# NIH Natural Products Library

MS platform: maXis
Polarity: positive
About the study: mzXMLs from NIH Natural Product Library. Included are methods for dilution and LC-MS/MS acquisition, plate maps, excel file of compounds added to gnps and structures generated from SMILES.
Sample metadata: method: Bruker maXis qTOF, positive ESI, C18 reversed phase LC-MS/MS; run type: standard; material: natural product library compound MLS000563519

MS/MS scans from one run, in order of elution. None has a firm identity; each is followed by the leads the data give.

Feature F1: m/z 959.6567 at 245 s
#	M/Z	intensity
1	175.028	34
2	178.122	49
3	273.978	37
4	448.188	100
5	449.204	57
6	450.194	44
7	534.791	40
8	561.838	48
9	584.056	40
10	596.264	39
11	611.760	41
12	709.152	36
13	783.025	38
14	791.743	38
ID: Tentative composition C54H91N2O12+. Much of the strong signal is not assigned to this ion.

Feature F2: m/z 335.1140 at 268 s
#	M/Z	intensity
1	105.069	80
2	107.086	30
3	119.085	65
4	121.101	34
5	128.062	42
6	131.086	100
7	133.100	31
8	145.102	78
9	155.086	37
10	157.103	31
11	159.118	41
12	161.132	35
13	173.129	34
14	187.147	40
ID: Tentative formulas, best first: C17H19O7+ 0.40; C14H23O7S+ 0.15.

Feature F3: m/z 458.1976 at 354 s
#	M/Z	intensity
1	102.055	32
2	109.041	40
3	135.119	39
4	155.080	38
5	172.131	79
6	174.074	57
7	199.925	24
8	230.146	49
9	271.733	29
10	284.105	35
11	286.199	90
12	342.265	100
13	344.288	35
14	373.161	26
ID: Fragments with one fitting formula: 102.055 C4H8NO2+.

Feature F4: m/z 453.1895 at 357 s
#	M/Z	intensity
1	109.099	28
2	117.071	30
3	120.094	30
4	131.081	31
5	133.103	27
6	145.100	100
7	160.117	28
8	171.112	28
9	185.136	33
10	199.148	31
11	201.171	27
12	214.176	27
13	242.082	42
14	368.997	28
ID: Fragments with one fitting formula: 131.081 C5H11N2O2+.

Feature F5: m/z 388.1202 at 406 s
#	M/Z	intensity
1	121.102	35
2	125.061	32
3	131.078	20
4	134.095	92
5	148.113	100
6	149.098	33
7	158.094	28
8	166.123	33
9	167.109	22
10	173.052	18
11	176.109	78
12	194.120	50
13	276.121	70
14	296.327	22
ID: Tentative formulas, best first: C20H22NO5S+ 0.50.

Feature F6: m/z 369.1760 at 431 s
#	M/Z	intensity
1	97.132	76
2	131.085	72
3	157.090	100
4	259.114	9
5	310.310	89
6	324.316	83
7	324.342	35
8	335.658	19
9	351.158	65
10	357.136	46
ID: Tentative composition C21H25N2O4+. This scan alone may not settle the call.

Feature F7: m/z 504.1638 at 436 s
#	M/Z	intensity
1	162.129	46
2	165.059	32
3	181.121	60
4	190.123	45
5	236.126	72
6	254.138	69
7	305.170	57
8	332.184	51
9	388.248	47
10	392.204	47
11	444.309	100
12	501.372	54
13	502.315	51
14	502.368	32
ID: No annotation.

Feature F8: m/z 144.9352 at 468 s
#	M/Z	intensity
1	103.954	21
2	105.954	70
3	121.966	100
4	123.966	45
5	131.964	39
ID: Likely inorganic or metal-containing ion.
